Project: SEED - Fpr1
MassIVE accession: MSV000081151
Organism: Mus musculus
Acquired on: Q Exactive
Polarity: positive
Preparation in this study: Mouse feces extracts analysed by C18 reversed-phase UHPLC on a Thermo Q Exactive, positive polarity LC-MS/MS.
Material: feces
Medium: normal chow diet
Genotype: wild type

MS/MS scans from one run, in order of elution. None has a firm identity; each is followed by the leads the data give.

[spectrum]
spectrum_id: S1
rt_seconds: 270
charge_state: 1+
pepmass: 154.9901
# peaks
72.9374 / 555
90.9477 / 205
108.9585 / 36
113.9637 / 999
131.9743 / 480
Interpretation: Reads as inorganic or metal-containing ion. Confidence 0.80.

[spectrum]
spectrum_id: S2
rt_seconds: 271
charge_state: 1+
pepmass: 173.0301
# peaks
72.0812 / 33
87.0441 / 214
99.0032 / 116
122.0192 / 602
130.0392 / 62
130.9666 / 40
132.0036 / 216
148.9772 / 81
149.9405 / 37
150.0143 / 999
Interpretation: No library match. No formula scored well.

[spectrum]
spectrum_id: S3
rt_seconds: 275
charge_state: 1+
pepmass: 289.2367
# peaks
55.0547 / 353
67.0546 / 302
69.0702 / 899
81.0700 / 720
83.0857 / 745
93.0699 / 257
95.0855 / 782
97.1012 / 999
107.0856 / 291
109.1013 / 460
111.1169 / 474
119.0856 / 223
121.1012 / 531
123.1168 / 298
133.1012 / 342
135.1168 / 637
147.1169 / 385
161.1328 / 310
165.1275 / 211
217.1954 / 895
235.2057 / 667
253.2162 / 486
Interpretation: Ion C16H33O4+, likely [M+H]+ of C16H32O4; structure open. Likely class: Fatty Acyls. Confidence 1.00.
Peak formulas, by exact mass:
- 55.0547 C4H7+
- 67.0546 C5H7+
- 69.0702 C5H9+
- 81.0700 C6H9+
- 83.0857 C6H11+
- 93.0699 C7H9+ loss of C9H24O4
- 95.0855 C7H11+ loss of C9H22O4
- 97.1012 C7H13+ loss of C9H20O4
- 107.0856 C8H11+ loss of C8H22O4
- 109.1013 C8H13+ loss of C8H20O4
- 111.1169 C8H15+ loss of C8H18O4
- 119.0856 C9H11+ loss of C7H22O4
- 121.1012 C9H13+ loss of C7H20O4
- 123.1168 C9H15+ loss of C7H18O4
- 133.1012 C10H13+ loss of C6H20O4
- 135.1168 C10H15+ loss of C6H18O4
- 147.1169 C11H15+ loss of C5H18O4
- 217.1954 C16H25+ loss of H8O4
- 235.2057 C16H27O+ loss of 3 H2O
- 253.2162 C16H29O2+ loss of 2 H2O
Possible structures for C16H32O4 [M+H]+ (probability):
- 10,16-dihydroxyhexadecanoic acid, O=C(O)CCCCCCCCC(O)CCCCCCO, p=13%
- 9,16-dihydroxy-palmitic acid, O=C(O)CCCCCCCC(O)CCCCCCCO, p=5%
- 11,16-dihydroxyhexadecanoic acid, O=C(O)CCCCCCCCCC(O)CCCCCO, p=3%
- something else, p=79%

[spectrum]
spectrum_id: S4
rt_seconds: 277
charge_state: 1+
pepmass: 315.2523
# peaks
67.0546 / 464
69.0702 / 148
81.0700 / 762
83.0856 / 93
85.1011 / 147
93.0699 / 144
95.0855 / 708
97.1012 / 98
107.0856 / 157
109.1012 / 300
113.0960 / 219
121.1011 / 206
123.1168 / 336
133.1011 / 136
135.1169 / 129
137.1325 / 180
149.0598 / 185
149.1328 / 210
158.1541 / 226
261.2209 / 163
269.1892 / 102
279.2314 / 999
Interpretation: Ion C18H35O4+, likely [M+H]+ of C18H34O4; structure open. Confidence 0.91.
Peak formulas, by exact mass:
- 67.0546 C5H7+
- 69.0702 C5H9+
- 81.0700 C6H9+
- 83.0856 C6H11+
- 85.1011 C6H13+
- 93.0699 C7H9+
- 95.0855 C7H11+
- 97.1012 C7H13+
- 107.0856 C8H11+
- 109.1012 C8H13+
- 113.0960 C7H13O+
- 121.1011 C9H13+ loss of C9H22O4
- 123.1168 C9H15+ loss of C9H20O4
- 133.1011 C10H13+ loss of C8H22O4
- 135.1169 C10H15+ loss of C8H20O4
- 137.1325 C10H17+ loss of C8H18O4
- 149.1328 C11H17+ loss of C7H18O4
- 261.2209 C18H29O+ loss of 3 H2O
- 279.2314 C18H31O2+ loss of 2 H2O

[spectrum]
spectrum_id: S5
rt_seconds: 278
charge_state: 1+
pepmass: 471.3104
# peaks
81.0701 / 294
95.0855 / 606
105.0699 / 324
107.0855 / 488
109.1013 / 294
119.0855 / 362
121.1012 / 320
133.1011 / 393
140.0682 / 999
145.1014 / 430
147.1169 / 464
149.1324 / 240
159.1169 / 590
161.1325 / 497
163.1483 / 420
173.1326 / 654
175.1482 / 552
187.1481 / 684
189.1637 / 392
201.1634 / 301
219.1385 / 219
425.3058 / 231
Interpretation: Composition C29H43O5+; not identified further. Confidence 0.91.
Peak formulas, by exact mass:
- 81.0701 C6H9+
- 95.0855 C7H11+
- 105.0699 C8H9+
- 107.0855 C8H11+
- 109.1013 C8H13+
- 119.0855 C9H11+
- 121.1012 C9H13+
- 133.1011 C10H13+
- 145.1014 C11H13+
- 147.1169 C11H15+
- 149.1324 C11H17+
- 159.1169 C12H15+
- 161.1325 C12H17+
- 163.1483 C12H19+
- 173.1326 C13H17+
- 175.1482 C13H19+
- 187.1481 C14H19+
- 189.1637 C14H21+
- 201.1634 C15H21+
- 219.1385 C14H19O2+
- 425.3058 C28H41O3+ loss of CH2O2

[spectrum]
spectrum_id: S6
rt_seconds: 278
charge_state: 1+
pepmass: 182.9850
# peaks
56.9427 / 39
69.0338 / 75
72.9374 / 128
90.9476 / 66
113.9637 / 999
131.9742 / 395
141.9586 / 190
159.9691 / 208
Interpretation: Reads as inorganic or metal-containing ion. Confidence 0.80.

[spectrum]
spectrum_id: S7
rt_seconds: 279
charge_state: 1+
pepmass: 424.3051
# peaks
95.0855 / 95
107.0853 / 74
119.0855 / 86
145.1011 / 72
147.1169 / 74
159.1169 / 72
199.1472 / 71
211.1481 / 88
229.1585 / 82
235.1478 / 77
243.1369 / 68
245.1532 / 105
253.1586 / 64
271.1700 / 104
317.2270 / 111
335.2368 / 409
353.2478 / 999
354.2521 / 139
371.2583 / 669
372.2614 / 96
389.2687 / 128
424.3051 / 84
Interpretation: Likely 3-Dehydrocholic acid, CC(CCC(=O)O)C1CCC2C3C(O)CC4CC(=O)CCC4(C)C3CC(O)C12C or a close isomer (C24H38O5, [M+NH4]+). Confidence 0.85.
Peak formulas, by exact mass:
- 95.0855 C7H11+
- 107.0853 C8H11+
- 119.0855 C9H11+
- 145.1011 C11H13+
- 147.1169 C11H15+
- 159.1169 C12H15+
- 199.1472 C15H19+
- 211.1481 C16H19+
- 229.1585 C16H21O+ loss of C8H21NO4
- 335.2368 C24H31O+ loss of H11NO4
- 353.2478 C24H33O2+ loss of H9NO3
- 371.2583 C24H35O3+ loss of 2 H2O + NH3
- 389.2687 C24H37O4+ loss of H2O + NH3
- 424.3051 C24H42NO5+ (precursor)
Possible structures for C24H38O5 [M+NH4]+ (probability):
- 3-Dehydrocholic acid, CC(CCC(=O)O)C1CCC2C3C(O)CC4CC(=O)CCC4(C)C3CC(O)C12C, p=38%
- something else, p=62%

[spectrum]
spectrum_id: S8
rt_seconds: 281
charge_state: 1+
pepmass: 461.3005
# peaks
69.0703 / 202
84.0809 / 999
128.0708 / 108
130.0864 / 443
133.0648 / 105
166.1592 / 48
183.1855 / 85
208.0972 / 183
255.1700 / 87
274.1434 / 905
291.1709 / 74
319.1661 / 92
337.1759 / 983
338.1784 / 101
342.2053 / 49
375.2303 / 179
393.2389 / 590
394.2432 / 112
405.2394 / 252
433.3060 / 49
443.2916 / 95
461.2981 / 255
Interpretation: Ion C26H41N2O5+, likely [M+H]+ of C26H40N2O5; structure open. Confidence 0.89.
Peak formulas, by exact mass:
- 69.0703 C5H9+
- 84.0809 C5H10N+
- 128.0708 C6H10NO2+
- 130.0864 C6H12NO2+
- 133.0648 C9H9O+
- 166.1592 C11H20N+
- 183.1855 C11H23N2+
- 208.0972 C11H14NO3+
- 255.1700 C13H23N2O3+
- 274.1434 C16H20NO3+ loss of C10H21NO2
- 291.1709 C16H23N2O3+ loss of C10H18O2
- 319.1661 C17H23N2O4+ loss of C9H18O
- 337.1759 C17H25N2O5+ loss of C9H16
- 342.2053 C21H28NO3+ loss of C5H13NO2
- 393.2389 C21H33N2O5+ loss of C5H8
- 405.2394 C22H33N2O5+ loss of C4H8
- 433.3060 C25H41N2O4+ loss of CO
- 443.2916 C26H39N2O4+ loss of H2O
- 461.2981 C26H41N2O5+ (precursor)

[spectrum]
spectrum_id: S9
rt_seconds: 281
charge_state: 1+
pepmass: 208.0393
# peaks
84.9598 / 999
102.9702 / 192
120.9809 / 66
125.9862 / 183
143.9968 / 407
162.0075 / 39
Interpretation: Reads as calcium adduct ion (CaC7H10N3O2+). Confidence 0.80.

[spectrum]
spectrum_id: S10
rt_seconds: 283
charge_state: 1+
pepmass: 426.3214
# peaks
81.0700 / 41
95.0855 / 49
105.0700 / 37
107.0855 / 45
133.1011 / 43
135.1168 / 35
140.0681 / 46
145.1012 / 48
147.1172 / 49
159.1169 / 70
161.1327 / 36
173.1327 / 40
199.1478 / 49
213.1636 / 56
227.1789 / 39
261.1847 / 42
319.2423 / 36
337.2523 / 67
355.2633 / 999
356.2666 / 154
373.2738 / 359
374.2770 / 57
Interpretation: [M+NH4]+ of C24H40O5, probably Muricholic acid, CC(CCC(=O)O)C1CCC2C3C(O)C(O)C4CC(O)CCC4(C)C3CCC12C. Likely class: Steroids and steroid derivatives. Confidence 0.72.
Peak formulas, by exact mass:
- 81.0700 C6H9+
- 95.0855 C7H11+
- 107.0855 C8H11+
- 133.1011 C10H13+
- 145.1012 C11H13+
- 147.1172 C11H15+
- 159.1169 C12H15+
- 173.1327 C13H17+
- 199.1478 C15H19+
- 213.1636 C16H21+
- 337.2523 C24H33O+ loss of H11NO4
- 355.2633 C24H35O2+ loss of H9NO3
- 373.2738 C24H37O3+ loss of 2 H2O + NH3
Possible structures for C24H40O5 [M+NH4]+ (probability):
- Muricholic acid, CC(CCC(=O)O)C1CCC2C3C(O)C(O)C4CC(O)CCC4(C)C3CCC12C, p=72%
- CC(CCC(=O)O)C1CCC2C3C(O)CC4CC(O)CCC4(C)C3C(O)CC12C, p=5%
- something else, p=23%

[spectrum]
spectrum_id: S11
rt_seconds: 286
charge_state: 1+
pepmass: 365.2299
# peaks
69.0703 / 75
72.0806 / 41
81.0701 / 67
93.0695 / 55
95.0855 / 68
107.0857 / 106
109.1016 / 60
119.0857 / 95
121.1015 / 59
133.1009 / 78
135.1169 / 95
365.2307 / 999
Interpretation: Ion C19H34NaO5+, likely [M+Na]+ of C19H34O5; structure open. Another ion of the same compound would help confirm this. Confidence 0.75.
Peak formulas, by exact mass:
- 69.0703 C5H9+
- 81.0701 C6H9+
- 93.0695 C7H9+
- 95.0855 C7H11+
- 107.0857 C8H11+
- 109.1016 C8H13+
- 119.0857 C9H11+
- 121.1015 C9H13+
- 133.1009 C10H13+
- 135.1169 C10H15+
- 365.2307 C19H34NaO5+ (precursor)

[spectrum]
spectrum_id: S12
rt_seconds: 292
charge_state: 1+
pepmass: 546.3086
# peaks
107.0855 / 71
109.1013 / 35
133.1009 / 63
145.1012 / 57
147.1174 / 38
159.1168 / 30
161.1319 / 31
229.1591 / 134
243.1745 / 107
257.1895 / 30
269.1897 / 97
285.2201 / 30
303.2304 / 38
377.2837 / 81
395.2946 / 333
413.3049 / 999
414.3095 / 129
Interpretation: Best ion formula, uncertain: C27H48NO8S+.

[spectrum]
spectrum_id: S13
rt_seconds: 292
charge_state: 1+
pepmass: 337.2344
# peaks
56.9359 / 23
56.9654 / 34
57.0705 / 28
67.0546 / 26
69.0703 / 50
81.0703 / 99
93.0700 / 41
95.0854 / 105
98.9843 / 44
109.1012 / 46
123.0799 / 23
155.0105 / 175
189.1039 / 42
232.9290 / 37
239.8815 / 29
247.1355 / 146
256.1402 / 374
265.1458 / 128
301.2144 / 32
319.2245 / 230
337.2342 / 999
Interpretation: Composition C18H34NaO4+; not identified further. A better scan would help confirm this.

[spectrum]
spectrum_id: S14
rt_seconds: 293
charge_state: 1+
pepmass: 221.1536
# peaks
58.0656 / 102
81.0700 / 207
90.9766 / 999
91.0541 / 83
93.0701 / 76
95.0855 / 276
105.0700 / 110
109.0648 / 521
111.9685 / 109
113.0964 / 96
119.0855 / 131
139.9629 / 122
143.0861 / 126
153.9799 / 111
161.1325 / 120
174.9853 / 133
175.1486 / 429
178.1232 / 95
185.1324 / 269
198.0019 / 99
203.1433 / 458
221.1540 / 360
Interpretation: Composition C14H21O2+; not identified further. Confidence 1.00.
Peak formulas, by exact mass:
- 81.0700 C6H9+ loss of C8H12O2
- 91.0541 C7H7+ loss of C7H14O2
- 93.0701 C7H9+ loss of C7H12O2
- 95.0855 C7H11+ loss of C7H10O2
- 105.0700 C8H9+ loss of C6H12O2
- 109.0648 C7H9O+ loss of C7H12O
- 113.0964 C7H13O+ loss of C7H8O
- 119.0855 C9H11+ loss of C5H10O2
- 143.0861 C11H11+ loss of C3H10O2
- 161.1325 C12H17+ loss of C2H4O2
- 175.1486 C13H19+ loss of CH2O2
- 185.1324 C14H17+ loss of 2 H2O
- 203.1433 C14H19O+ loss of H2O
- 221.1540 C14H21O2+ (precursor)

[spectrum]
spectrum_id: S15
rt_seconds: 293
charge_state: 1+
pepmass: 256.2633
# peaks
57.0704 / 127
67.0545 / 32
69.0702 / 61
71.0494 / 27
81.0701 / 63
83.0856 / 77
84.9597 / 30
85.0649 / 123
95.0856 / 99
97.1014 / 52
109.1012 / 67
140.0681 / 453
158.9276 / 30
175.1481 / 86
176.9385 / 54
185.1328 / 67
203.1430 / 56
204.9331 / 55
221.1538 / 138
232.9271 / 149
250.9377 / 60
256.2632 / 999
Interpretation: Best ion formula, uncertain: C16H34NO+. This spectrum alone may not be enough to confirm it.

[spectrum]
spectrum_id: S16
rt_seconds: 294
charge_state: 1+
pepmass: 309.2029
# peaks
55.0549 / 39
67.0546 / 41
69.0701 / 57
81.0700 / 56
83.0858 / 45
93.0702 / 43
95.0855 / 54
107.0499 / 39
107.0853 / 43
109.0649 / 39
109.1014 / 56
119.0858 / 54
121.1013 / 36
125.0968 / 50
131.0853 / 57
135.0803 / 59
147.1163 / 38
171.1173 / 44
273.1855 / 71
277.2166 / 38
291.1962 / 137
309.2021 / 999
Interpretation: Best ion formula, uncertain: C16H30NaO4+. A better scan would help confirm this. Confidence 0.83.
Peak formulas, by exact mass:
- 55.0549 C4H7+
- 67.0546 C5H7+
- 69.0701 C5H9+
- 81.0700 C6H9+
- 83.0858 C6H11+
- 93.0702 C7H9+
- 95.0855 C7H11+
- 107.0499 C7H7O+
- 107.0853 C8H11+
- 109.0649 C7H9O+
- 109.1014 C8H13+
- 119.0858 C9H11+ loss of C7H19NaO4
- 121.1013 C9H13+ loss of C7H17NaO4
- 125.0968 C8H13O+ loss of C8H17NaO3
- 131.0853 C10H11+ loss of C6H19NaO4
- 135.0803 C9H11O+ loss of C7H19NaO3
- 147.1163 C11H15+ loss of C5H15NaO4
- 171.1173 C13H15+ loss of C3H15NaO4
- 309.2021 C16H30NaO4+ (precursor)

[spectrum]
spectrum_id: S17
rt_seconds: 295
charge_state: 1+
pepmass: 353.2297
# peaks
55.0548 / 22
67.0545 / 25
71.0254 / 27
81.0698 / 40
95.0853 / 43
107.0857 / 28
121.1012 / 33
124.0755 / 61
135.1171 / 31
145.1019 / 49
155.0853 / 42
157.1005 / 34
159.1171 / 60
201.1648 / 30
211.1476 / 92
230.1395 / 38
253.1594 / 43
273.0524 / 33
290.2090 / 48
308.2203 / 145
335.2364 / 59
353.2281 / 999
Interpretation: Best ion formula, uncertain: C18H34NaO5+. A better scan would help confirm this. Confidence 0.71.
Peak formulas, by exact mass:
- 55.0548 C4H7+
- 67.0545 C5H7+
- 81.0698 C6H9+
- 95.0853 C7H11+
- 107.0857 C8H11+
- 121.1012 C9H13+
- 135.1171 C10H15+
- 145.1019 C11H13+
- 155.0853 C12H11+ loss of C6H23NaO5
- 157.1005 C12H13+ loss of C6H21NaO5
- 159.1171 C12H15+ loss of C6H19NaO5
- 201.1648 C15H21+ loss of C3H13NaO5
- 211.1476 C16H19+ loss of C2H15NaO5
- 353.2281 C18H34NaO5+ (precursor)

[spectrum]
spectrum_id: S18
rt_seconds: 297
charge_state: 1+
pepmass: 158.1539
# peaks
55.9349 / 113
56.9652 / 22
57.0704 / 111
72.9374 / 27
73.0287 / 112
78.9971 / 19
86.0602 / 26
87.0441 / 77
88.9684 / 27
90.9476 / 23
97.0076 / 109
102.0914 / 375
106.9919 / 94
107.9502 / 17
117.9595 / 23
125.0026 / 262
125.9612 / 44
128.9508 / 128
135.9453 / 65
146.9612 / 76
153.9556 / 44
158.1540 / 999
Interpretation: Ion C9H20NO+, likely [M+H]+ of C9H19NO; structure open.

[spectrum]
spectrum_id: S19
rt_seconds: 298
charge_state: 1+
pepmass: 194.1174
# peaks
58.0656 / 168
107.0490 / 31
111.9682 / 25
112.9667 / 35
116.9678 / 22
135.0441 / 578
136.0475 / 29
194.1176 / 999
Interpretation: Tentatively (4-carboxyphenyl)methyl-trimethylazanium, C[N+](C)(C)Cc1ccc(C(=O)O)cc1 (C11H16NO2, [M]+). Confidence 0.58.
Peak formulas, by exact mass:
- 58.0656 C3H8N+ loss of C8H8O2
- 107.0490 C7H7O+ loss of C4H9NO
- 135.0441 C8H7O2+ loss of C3H9N
- 194.1176 C11H16NO2+ (precursor)
Possible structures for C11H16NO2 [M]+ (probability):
- (4-carboxyphenyl)methyl-trimethylazanium, C[N+](C)(C)Cc1ccc(C(=O)O)cc1, p=58%
- (3-carboxyphenyl)methyl-trimethylazanium, C[N+](C)(C)Cc1cccc(C(=O)O)c1, p=6%
- something else, p=36%

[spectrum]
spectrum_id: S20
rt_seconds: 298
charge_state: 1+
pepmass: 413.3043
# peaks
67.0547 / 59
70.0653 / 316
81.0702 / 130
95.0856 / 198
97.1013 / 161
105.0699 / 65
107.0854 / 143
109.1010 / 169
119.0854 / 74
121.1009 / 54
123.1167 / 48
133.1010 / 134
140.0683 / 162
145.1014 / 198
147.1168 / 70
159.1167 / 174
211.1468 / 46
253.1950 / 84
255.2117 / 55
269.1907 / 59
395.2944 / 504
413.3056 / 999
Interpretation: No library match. No formula scored well. Neutral losses: H2O to 395.2944. Fragments with one fitting formula: 159.1167 C12H15+, 147.1168 C11H15+, 145.1014 C11H13+, 133.1010 C10H13+, 123.1167 C9H15+, 121.1009 C9H13+, 119.0854 C9H11+, 109.1010 C8H13+, 107.0854 C8H11+, 105.0699 C8H9+, 97.1013 C7H13+, 95.0856 C7H11+, 81.0702 C6H9+, 70.0653 C4H8N+, 67.0547 C5H7+. Often a marker: 70.0653 (proline immonium); isomers are possible.

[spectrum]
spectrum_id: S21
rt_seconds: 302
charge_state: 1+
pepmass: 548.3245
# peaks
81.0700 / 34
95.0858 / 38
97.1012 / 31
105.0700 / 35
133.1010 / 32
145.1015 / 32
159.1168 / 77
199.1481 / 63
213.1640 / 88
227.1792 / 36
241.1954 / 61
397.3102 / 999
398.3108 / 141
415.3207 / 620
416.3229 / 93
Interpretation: Ion C27H50NO8S+, likely [M+NH4]+ of C27H46O8S; structure open.

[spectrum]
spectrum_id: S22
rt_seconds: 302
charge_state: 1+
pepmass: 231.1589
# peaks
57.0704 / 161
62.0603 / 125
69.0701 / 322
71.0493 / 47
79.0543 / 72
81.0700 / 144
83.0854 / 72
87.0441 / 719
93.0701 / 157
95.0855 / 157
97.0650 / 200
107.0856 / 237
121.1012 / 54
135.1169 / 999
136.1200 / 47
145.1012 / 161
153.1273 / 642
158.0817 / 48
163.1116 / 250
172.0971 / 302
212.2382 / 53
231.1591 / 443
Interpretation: [M+H]+ of C12H22O4; a weak lead is Dodecanedioic acid, O=C(O)CCCCCCCCCCC(=O)O or something close to it. Confidence 0.51.
Peak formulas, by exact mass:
- 57.0704 C4H9+ loss of C8H14O4
- 69.0701 C5H9+ loss of C7H14O4
- 71.0493 C4H7O+ loss of C8H16O3
- 79.0543 C6H7+ loss of C6H16O4
- 81.0700 C6H9+ loss of C6H14O4
- 83.0854 C6H11+ loss of C6H12O4
- 87.0441 C4H7O2+ loss of C8H16O2
- 93.0701 C7H9+ loss of C5H14O4
- 95.0855 C7H11+ loss of C5H12O4
- 97.0650 C6H9O+ loss of C6H14O3
- 107.0856 C8H11+ loss of C4H12O4
- 121.1012 C9H13+ loss of C3H10O4
- 135.1169 C10H15+ loss of C2H8O4
- 145.1012 C11H13+ loss of CH10O4
- 153.1273 C10H17O+ loss of C2H6O3
- 163.1116 C11H15O+ loss of CH8O3
- 231.1591 C12H23O4+ (precursor)
Possible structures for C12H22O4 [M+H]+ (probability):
- 11-methoxy-11-oxoundecanoic acid, COC(=O)CCCCCCCCCC(=O)O, p=8%
- Dodecanedioic acid, O=C(O)CCCCCCCCCCC(=O)O, p=7%
- something else, p=85%
